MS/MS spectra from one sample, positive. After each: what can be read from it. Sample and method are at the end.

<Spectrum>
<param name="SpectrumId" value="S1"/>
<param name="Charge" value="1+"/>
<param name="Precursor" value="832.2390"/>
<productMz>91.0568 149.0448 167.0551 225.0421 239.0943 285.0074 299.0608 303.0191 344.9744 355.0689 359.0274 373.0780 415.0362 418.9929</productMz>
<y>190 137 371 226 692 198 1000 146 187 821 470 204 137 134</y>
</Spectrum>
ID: Reads as siloxane background ion. Estimated probability 0.95. RT 12.4 min.

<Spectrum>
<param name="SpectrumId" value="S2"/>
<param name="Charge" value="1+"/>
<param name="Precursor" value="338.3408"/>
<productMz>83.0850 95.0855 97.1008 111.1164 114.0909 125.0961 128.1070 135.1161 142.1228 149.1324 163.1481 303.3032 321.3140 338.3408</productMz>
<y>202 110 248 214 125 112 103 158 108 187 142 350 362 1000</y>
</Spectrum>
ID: Tentatively the lipid FA 22:1 amide (C22H43NO, [M+H]+). Estimated probability 0.50. RT 13.3 min.
Fragment ions: m/z 338.3408 C22H44NO+ precursor | m/z 321.3140 C22H41O+ | m/z 303.3032 C22H39+ | m/z 163.1481 C12H19+ | m/z 149.1324 C11H17+ | m/z 142.1228 C8H16NO+ | m/z 135.1161 C10H15+ | m/z 128.1070 C7H14NO+ | m/z 125.0961 C8H13O+ | m/z 114.0909 C6H12NO+ | m/z 111.1164 C8H15+ | m/z 97.1008 C7H13+ | m/z 95.0855 C7H11+ | m/z 83.0850 C6H11+

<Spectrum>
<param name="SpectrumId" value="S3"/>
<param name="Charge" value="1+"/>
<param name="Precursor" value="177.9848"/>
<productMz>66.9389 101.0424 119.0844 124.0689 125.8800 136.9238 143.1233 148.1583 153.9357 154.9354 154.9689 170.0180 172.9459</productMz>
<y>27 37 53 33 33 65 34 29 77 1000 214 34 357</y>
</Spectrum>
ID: Reads as inorganic or metal-containing ion. Estimated probability 0.80. RT 14.1 min.

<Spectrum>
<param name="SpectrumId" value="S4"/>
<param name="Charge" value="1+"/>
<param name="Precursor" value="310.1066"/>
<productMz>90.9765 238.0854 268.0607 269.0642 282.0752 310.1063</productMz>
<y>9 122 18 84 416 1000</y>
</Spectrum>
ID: Likely formula C18H15NO4 ([M+H]+, ion C18H16NO4+). Estimated probability 0.72. RT 13.9 min.
Possible structures for C18H15NO4 [M+H]+ (probability): ethyl 4-(1,3-dioxo-4H-isoquinolin-2-yl)benzoate, CCOC(=O)c1ccc(N2C(=O)Cc3ccccc3C2=O)cc1 0.38 | not listed 0.62
Fragment ions: m/z 310.1063 C18H16NO4+ precursor | m/z 282.0752 C16H12NO4+ | m/z 238.0854 C15H12NO2+

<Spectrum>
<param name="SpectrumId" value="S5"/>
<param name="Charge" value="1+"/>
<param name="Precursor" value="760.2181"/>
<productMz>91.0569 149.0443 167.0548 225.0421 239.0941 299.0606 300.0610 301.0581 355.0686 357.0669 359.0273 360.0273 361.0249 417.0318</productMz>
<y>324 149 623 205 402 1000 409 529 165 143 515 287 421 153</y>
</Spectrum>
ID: Reads as siloxane background ion. Estimated probability 0.95. RT 13.3 min.

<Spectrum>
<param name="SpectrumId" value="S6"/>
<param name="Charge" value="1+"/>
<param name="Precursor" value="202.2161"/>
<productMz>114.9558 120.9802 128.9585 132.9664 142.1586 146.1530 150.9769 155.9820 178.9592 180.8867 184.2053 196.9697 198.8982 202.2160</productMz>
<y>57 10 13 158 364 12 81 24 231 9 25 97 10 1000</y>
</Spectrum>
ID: Likely formula C12H27NO ([M+H]+, ion C12H28NO+). RT 13.9 min.

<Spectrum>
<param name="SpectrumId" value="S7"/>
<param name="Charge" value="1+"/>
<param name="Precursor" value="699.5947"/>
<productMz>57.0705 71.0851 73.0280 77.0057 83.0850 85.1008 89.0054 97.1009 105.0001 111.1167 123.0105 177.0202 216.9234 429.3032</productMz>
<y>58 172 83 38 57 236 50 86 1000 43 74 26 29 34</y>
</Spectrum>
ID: Likely formula C42H82O5S ([M+H]+, ion C42H83O5S+). Class: Carboxylic acids and derivatives. Estimated probability 0.87. RT 12.7 min.
Possible structures for C42H82O5S [M+H]+ (probability): octadecyl 3-(3-octadecoxy-3-oxopropyl)sulfinylpropanoate, CCCCCCCCCCCCCCCCCCOC(=O)CCS(=O)CCC(=O)OCCCCCCCCCCCCCCCCCC 0.30 | CC(C)CCCCCCCCCCCCCCCOC(=O)CC[S+]([O-])CCC(=O)OCCCCCCCCCCCCCCCC(C)C (in silico) 0.03 | not listed 0.67
Fragment ions: m/z 123.0105 C3H7O3S+ | m/z 111.1167 C8H15+ | m/z 105.0001 C3H5O2S+ | m/z 97.1009 C7H13+ | m/z 89.0054 C3H5OS+ | m/z 85.1008 C6H13+ | m/z 83.0850 C6H11+ | m/z 73.0280 C3H5O2+ | m/z 71.0851 C5H11+ | m/z 57.0705 C4H9+

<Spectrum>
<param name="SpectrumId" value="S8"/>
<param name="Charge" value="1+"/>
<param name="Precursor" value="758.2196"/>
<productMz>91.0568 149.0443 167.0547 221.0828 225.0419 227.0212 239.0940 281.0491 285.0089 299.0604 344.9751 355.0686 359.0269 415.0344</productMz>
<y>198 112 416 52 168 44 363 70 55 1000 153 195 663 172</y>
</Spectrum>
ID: Reads as siloxane background ion. Estimated probability 0.95. RT 13.3 min.

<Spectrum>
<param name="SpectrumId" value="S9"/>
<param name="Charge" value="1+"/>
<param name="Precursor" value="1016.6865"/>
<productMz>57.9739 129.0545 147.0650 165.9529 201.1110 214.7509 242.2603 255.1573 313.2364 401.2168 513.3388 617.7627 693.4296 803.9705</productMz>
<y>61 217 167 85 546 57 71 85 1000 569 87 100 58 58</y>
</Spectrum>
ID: No formula scored well. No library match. RT 11.5 min.

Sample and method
Mass spectrometer: LTQ Orbitrap Elite
Study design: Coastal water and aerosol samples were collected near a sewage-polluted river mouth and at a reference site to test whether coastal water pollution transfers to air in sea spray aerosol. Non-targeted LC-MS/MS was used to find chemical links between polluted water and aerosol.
Run type: blank
Dataset: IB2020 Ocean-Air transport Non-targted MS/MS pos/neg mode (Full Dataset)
